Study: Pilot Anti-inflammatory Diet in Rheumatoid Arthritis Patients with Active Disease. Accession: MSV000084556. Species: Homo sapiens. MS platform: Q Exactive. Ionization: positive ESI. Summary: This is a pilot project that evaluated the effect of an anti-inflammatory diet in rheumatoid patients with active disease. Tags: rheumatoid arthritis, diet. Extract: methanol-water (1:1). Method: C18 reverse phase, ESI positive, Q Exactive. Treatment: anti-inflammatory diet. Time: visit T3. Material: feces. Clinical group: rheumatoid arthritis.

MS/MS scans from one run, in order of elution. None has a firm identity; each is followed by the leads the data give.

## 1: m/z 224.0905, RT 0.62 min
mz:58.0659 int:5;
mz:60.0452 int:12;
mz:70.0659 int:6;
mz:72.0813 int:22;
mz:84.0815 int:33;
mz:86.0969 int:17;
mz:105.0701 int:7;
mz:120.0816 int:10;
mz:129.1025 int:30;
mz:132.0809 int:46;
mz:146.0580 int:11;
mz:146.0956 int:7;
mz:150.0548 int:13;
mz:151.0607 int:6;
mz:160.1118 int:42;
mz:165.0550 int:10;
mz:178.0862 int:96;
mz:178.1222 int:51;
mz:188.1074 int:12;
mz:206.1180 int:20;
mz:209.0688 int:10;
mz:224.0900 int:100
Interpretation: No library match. No formula scored well. Precursor loses CH2O2 to 178.0862. Fragments with one fitting formula: 132.0809 C9H10N+, 105.0701 C8H9+, 86.0969 C5H12N+, 84.0815 C5H10N+, 72.0813 C4H10N+. Often a marker: 86.0969 (leucine or isoleucine immonium), 84.0815 (lysine or pipecolate immonium); isomers are possible.

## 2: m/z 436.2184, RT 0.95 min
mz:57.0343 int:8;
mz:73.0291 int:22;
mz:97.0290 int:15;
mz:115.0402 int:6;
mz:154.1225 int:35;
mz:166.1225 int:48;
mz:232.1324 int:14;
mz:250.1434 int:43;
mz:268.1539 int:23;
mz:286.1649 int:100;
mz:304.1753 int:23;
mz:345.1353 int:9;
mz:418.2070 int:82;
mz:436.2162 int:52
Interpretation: Ion C19H34NO10+, likely [M+H]+ of C19H33NO10; structure open.
Annotated peaks: 436.2162 C19H34NO10+ precursor; 418.2070 C19H32NO9+; 304.1753 C14H26NO6+; 286.1649 C14H24NO5+; 268.1539 C14H22NO4+; 166.1225 C10H16NO+; 154.1225 C9H16NO+; 97.0290 C5H5O2+; 73.0291 C3H5O2+; 57.0343 C3H5O+

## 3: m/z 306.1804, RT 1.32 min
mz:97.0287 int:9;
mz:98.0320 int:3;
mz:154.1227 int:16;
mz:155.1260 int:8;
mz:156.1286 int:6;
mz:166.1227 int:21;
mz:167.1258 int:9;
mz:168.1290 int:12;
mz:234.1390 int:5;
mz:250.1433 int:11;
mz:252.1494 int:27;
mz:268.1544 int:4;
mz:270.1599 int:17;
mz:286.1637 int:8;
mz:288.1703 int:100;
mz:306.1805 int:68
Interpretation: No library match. Formula candidates: C16H24N3O3+ 0.88. Top candidate: [M+H]+ of C16H23N3O3. If C16H24N3O3+: peaks explained: 288.1703 C16H22N3O2+, 270.1599 C16H20N3O+, 252.1494 C16H18N3+, 250.1433 C14H20NO3+, 166.1227 C10H16NO+, 154.1227 C9H16NO+, 97.0287 C5H5O2+. Precursor loses H2O to 288.1703, 2 H2O to 270.1599, 3 H2O to 252.1494.

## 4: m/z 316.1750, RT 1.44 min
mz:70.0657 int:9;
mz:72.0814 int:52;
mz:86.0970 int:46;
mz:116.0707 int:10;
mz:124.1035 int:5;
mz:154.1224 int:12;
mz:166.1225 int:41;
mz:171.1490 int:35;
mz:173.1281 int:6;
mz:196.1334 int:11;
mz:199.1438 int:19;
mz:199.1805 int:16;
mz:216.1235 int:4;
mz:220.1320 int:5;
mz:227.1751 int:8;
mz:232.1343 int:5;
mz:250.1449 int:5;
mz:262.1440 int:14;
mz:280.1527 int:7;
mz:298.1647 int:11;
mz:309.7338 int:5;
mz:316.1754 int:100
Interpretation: Ion formula probably C15H26NO6+.
Annotated peaks: 316.1754 C15H26NO6+ precursor; 298.1647 C15H24NO5+; 262.1440 C15H20NO3+; 250.1449 C14H20NO3+; 232.1343 C14H18NO2+; 216.1235 C10H18NO4+; 196.1334 C11H18NO2+; 166.1225 C10H16NO+; 154.1224 C9H16NO+; 116.0707 C5H10NO2+; 86.0970 C5H12N+; 72.0814 C4H10N+; 70.0657 C4H8N+

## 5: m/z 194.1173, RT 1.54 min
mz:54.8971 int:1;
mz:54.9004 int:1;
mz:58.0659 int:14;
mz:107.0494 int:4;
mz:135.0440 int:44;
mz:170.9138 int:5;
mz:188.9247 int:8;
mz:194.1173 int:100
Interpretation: [M]+ of C11H16NO2; best candidate, uncertain: (4-carboxyphenyl)methyl-trimethylazanium, C[N+](C)(C)Cc1ccc(C(=O)O)cc1. Likely class: Benzene and substituted derivatives.
Annotated peaks: 194.1173 C11H16NO2+ precursor; 135.0440 C8H7O2+; 107.0494 C7H7O+; 58.0659 C3H8N+
Chance of each structure for C11H16NO2 [M]+: (4-carboxyphenyl)methyl-trimethylazanium, C[N+](C)(C)Cc1ccc(C(=O)O)cc1 0.67; (3-carboxyphenyl)methyl-trimethylazanium, C[N+](C)(C)Cc1cccc(C(=O)O)c1 0.03; none of these 0.30

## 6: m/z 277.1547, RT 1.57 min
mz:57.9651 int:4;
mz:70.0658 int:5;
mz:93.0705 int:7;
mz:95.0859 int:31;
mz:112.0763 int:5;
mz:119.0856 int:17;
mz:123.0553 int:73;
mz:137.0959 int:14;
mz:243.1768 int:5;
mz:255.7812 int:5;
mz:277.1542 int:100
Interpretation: Ion formula probably C15H21N2O3+. This scan alone may not settle the call.
Annotated peaks: 277.1542 C15H21N2O3+ precursor; 137.0959 C9H13O+; 123.0553 C6H7N2O+; 119.0856 C9H11+; 112.0763 C6H10NO+; 95.0859 C7H11+; 93.0705 C7H9+; 70.0658 C4H8N+

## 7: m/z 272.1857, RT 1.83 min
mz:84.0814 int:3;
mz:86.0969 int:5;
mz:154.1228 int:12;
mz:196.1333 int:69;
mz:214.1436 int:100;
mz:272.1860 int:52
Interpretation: Ion C14H26NO4+, likely [M+H]+ of C14H25NO4; structure open.
Annotated peaks: 272.1860 C14H26NO4+ precursor; 214.1436 C11H20NO3+; 196.1333 C11H18NO2+; 154.1228 C9H16NO+; 86.0969 C5H12N+

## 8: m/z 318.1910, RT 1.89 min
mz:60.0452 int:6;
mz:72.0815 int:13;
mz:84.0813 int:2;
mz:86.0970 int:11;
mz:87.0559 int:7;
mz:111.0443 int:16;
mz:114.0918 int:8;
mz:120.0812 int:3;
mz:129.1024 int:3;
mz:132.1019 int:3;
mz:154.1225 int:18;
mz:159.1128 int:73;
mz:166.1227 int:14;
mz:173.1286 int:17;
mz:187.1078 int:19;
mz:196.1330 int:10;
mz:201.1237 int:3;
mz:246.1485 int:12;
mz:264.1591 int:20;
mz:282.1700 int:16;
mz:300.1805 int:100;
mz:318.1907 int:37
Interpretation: Ion C15H28NO6+, likely [M+H]+ of C15H27NO6; structure open. This scan alone may not settle the call.
Annotated peaks: 318.1907 C15H28NO6+ precursor; 300.1805 C15H26NO5+; 282.1700 C15H24NO4+; 264.1591 C15H22NO3+; 246.1485 C15H20NO2+; 196.1330 C11H18NO2+; 166.1227 C10H16NO+; 154.1225 C9H16NO+; 114.0918 C6H12NO+; 111.0443 C6H7O2+; 86.0970 C5H12N+; 72.0815 C4H10N+; 60.0452 C2H6NO+

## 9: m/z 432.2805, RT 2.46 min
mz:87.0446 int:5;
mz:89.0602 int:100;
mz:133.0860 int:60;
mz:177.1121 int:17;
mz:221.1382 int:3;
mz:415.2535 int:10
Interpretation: Likely Nonaethylene glycol, OCCOCCOCCOCCOCCOCCOCCOCCOCCO (C18H38O10, [M+NH4]+). Likely class: Organooxygen compounds.
Annotated peaks: 415.2535 C18H39O10+; 177.1121 C8H17O4+ (piece *CCOCCOCCOCCO); 133.0860 C6H13O3+ (piece *CCOCCOCCO); 89.0602 C4H9O2+ (piece *CCOCCO); 87.0446 C4H7O2+
Chance of each structure for C18H38O10 [M+NH4]+: Nonaethylene glycol, OCCOCCOCCOCCOCCOCCOCCOCCOCCO 0.88; none of these 0.12

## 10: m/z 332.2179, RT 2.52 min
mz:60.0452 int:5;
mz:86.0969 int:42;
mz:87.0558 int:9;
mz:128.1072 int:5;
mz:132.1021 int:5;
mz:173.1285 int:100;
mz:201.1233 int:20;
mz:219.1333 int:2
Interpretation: [M+H]+ of C15H29N3O5; a weak lead is Ser-Ile-Leu, CCC(C)C(NC(=O)C(N)CO)C(=O)NC(CC(C)C)C(=O)O or something close to it. Likely class: Carboxylic acids and derivatives.
Annotated peaks: 201.1233 C9H17N2O3+; 173.1285 C8H17N2O2+; 132.1021 C6H14NO2+; 128.1072 C7H14NO+; 87.0558 C3H7N2O+; 86.0969 C5H12N+; 60.0452 C2H6NO+
Chance of each structure for C15H29N3O5 [M+H]+: Ser-Ile-Ile, CCC(C)C(NC(=O)C(NC(=O)C(N)CO)C(C)CC)C(=O)O 0.16; Ser-Ile-Leu, CCC(C)C(NC(=O)C(N)CO)C(=O)NC(CC(C)C)C(=O)O 0.10; Ser-Leu-Leu, CC(C)CC(NC(=O)C(CC(C)C)NC(=O)C(N)CO)C(=O)O 0.04; Ser-Leu-Ile, CCC(C)C(NC(=O)C(CC(C)C)NC(=O)C(N)CO)C(=O)O 0.04; none of these 0.66

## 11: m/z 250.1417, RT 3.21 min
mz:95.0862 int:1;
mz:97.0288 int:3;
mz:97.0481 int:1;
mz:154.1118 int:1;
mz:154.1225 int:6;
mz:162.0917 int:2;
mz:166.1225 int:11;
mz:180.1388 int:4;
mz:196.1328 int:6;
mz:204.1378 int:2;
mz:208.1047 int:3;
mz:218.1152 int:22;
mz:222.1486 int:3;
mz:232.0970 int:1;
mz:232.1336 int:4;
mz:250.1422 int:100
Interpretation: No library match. Formula candidates: C12H21NNaO3+ 0.09. Precursor loses CH4O to 218.1152. Fragments with one fitting formula: 166.1225 C10H16NO+, 154.1225 C9H16NO+, 97.0288 C5H5O2+, 95.0862 C7H11+.

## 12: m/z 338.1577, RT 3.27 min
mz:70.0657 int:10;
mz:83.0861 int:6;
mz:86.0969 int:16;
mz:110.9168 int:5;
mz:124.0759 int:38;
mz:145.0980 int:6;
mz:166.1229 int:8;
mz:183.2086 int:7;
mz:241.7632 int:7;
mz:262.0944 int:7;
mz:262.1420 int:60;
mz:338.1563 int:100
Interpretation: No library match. No formula scored well. Fragments with one fitting formula: 166.1229 C10H16NO+, 124.0759 C7H10NO+, 86.0969 C5H12N+, 83.0861 C6H11+, 70.0657 C4H8N+. Often a marker: 86.0969 (leucine or isoleucine immonium), 70.0657 (proline immonium); isomers are possible.

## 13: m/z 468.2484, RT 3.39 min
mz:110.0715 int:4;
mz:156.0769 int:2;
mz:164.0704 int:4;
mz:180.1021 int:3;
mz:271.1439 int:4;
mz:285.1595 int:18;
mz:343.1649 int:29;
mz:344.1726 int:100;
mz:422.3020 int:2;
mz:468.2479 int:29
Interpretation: Ion formula probably C26H34N3O5+. This spectrum alone may not be enough to confirm it.
Annotated peaks: 468.2479 C26H34N3O5+ precursor; 344.1726 C19H24N2O4+•; 343.1649 C19H23N2O4+; 285.1595 C17H21N2O2+; 164.0704 C9H10NO2+; 110.0715 C5H8N3+

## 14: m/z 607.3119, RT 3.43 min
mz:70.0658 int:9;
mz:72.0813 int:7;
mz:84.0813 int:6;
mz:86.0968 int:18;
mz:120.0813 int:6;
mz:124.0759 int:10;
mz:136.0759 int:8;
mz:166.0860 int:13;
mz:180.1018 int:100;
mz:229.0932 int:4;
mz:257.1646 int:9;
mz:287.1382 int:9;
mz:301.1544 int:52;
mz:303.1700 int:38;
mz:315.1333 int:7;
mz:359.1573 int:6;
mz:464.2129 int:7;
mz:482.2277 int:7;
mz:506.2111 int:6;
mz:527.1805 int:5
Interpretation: Ion formula probably C33H43N4O7+.
Annotated peaks: 482.2277 C26H32N3O6+; 359.1573 C14H23N4O7+; 315.1333 C17H19N2O4+; 303.1700 C17H23N2O3+; 301.1544 C17H21N2O3+; 257.1646 C16H21N2O+; 229.0932 C8H13N4O4+; 180.1018 C10H14NO2+; 166.0860 C9H12NO2+; 136.0759 C8H10NO+; 124.0759 C7H10NO+; 120.0813 C8H10N+; 86.0968 C5H12N+; 84.0813 C5H10N+; 72.0813 C4H10N+; 70.0658 C4H8N+

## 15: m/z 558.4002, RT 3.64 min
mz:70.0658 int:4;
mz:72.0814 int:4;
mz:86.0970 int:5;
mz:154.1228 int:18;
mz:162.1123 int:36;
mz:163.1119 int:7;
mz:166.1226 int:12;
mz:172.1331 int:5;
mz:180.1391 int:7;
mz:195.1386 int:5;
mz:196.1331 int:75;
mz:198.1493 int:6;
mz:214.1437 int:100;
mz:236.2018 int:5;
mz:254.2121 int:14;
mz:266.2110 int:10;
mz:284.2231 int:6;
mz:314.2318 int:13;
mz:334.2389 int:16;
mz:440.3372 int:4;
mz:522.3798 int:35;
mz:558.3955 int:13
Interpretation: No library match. Formula candidates: C30H56NO8+ 0.73. If C30H56NO8+: main product ions: 522.3798 C30H52NO6+, 314.2318 C17H32NO4+, 284.2231 C16H30NO3+, 266.2110 C16H28NO2+, 254.2121 C15H28NO2+, 236.2018 C15H26NO+, 214.1437 C11H20NO3+, 198.1493 C11H20NO2+, 196.1331 C11H18NO2+, 195.1386 C12H19O2+, 180.1391 C11H18NO+, 172.1331 C9H18NO2+, 166.1226 C10H16NO+, 163.1119 C11H15O+, 162.1123 C7H16NO3+, 154.1228 C9H16NO+. Precursor loses 2 H2O to 522.3798.

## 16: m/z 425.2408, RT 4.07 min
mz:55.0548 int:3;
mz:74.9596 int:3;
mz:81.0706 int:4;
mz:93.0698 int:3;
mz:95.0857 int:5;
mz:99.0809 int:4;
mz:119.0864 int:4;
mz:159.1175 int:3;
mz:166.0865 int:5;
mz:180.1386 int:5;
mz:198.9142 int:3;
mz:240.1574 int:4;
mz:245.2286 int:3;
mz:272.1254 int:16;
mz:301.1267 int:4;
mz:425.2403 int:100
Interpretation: Ion formula probably C23H34N2NaO4+. Another ion of the same compound would help confirm this.
Annotated peaks: 425.2403 C23H34N2NaO4+ precursor; 272.1254 C14H19NNaO3+; 240.1574 C11H23NNaO3+; 180.1386 C11H18NO+; 166.0865 C9H12NO2+; 159.1175 C12H15+; 119.0864 C9H11+; 99.0809 C6H11O+; 95.0857 C7H11+; 93.0698 C7H9+; 81.0706 C6H9+; 55.0548 C4H7+

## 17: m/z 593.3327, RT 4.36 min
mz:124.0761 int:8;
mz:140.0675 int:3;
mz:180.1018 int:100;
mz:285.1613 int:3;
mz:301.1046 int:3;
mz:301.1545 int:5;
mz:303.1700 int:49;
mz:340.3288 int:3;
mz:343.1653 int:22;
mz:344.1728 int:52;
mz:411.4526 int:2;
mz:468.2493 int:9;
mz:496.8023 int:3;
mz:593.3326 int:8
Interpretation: [M+H]+ of C33H44N4O6; best candidate, uncertain: Urobilinogen, CCC1=C(C)C(Cc2[nH]c(Cc3[nH]c(CC4NC(=O)C(C)=C4CC)c(C)c3CCC(=O)O)c(CCC(=O)O)c2C)NC1=O. Likely class: Tetrapyrroles and derivatives.
Annotated peaks: 593.3326 C33H45N4O6+ precursor; 468.2493 C26H34N3O5+; 344.1728 C19H24N2O4+•; 343.1653 C19H23N2O4+; 303.1700 C17H23N2O3+; 301.1545 C17H21N2O3+; 180.1018 C10H14NO2+; 124.0761 C7H10NO+
Chance of each structure for C33H44N4O6 [M+H]+: Urobilinogen, CCC1=C(C)C(Cc2[nH]c(Cc3[nH]c(CC4NC(=O)C(C)=C4CC)c(C)c3CCC(=O)O)c(CCC(=O)O)c2C)NC1=O 0.69; CCC1=C(C)C(Cc2[nH]c(Cc3[nH]c(CC4NC(=O)C(CC)=C4C)c(C)c3CCC(=O)O)c(CCC(=O)O)c2C)NC1=O 0.06; none of these 0.25

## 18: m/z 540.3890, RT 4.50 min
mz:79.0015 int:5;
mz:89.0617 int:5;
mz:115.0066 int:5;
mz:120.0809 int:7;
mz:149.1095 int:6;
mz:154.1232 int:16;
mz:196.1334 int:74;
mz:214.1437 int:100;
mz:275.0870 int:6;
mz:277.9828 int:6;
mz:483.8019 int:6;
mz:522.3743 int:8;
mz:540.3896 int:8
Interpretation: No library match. No formula scored well. Fragments with one fitting formula: 154.1232 C9H16NO+, 120.0809 C8H10N+.

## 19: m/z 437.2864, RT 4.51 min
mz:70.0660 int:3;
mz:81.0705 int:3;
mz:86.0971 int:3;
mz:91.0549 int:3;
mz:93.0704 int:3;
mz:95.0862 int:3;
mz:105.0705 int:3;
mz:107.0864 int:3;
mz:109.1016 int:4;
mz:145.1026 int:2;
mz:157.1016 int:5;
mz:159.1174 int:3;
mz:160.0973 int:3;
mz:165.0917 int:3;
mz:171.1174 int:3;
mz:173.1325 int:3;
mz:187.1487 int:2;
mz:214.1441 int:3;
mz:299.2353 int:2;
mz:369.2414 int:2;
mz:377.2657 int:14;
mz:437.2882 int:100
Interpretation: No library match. No formula scored well. Precursor loses C2H4O2 to 377.2657. Fragments with one fitting formula: 173.1325 C13H17+, 171.1174 C13H15+, 165.0917 C10H13O2+, 160.0973 C7H14NO3+, 159.1174 C12H15+, 157.1016 C12H13+, 109.1016 C8H13+, 105.0705 C8H9+, 95.0862 C7H11+, 93.0704 C7H9+, 91.0549 C7H7+, 86.0971 C5H12N+, 81.0705 C6H9+. Often a marker: 91.0549 (benzyl or tropylium), 86.0971 (leucine or isoleucine immonium); isomers are possible.

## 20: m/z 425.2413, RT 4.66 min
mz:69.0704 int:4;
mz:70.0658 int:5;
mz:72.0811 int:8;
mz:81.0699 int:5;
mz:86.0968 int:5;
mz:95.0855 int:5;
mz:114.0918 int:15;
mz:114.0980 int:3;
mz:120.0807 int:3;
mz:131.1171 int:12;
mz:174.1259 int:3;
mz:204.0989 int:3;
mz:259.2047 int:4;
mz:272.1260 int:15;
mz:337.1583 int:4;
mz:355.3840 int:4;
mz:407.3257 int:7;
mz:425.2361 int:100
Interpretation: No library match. No formula scored well. Fragments with one fitting formula: 120.0807 C8H10N+, 114.0918 C6H12NO+, 95.0855 C7H11+, 86.0968 C5H12N+, 81.0699 C6H9+, 72.0811 C4H10N+, 70.0658 C4H8N+, 69.0704 C5H9+. Often a marker: 120.0807 (phenylalanine immonium), 86.0968 (leucine or isoleucine immonium), 70.0658 (proline immonium); isomers are possible.

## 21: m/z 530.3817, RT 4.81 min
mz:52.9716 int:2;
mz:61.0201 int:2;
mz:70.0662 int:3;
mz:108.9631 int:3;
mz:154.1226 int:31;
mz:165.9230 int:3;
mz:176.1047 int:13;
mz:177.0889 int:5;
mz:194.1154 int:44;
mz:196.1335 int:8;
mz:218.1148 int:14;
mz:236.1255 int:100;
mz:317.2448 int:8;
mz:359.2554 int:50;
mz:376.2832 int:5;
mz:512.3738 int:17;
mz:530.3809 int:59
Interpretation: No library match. Formula candidates: C30H53NNaO5+ 0.11. Fragments with one fitting formula: 154.1226 C9H16NO+.

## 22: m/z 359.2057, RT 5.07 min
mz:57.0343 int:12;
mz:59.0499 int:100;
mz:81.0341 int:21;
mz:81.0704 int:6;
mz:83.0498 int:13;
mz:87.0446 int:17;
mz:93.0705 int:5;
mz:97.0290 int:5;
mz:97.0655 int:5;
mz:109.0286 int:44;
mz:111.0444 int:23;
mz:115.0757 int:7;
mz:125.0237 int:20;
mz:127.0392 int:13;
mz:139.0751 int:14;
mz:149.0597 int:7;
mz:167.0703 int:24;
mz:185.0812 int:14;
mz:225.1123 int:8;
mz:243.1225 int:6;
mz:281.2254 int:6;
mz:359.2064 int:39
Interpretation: Ion C18H31O7+, likely [M+H]+ of C18H30O7; structure open.
Annotated peaks: 359.2064 C18H31O7+ precursor; 243.1225 C12H19O5+; 225.1123 C12H17O4+; 185.0812 C9H13O4+; 167.0703 C9H11O3+; 149.0597 C9H9O2+; 139.0751 C8H11O2+; 127.0392 C6H7O3+; 125.0237 C6H5O3+; 115.0757 C6H11O2+; 111.0444 C6H7O2+; 109.0286 C6H5O2+; 97.0655 C6H9O+; 97.0290 C5H5O2+; 93.0705 C7H9+; 87.0446 C4H7O2+; 83.0498 C5H7O+; 81.0704 C6H9+; 81.0341 C5H5O+; 59.0499 C3H7O+; 57.0343 C3H5O+
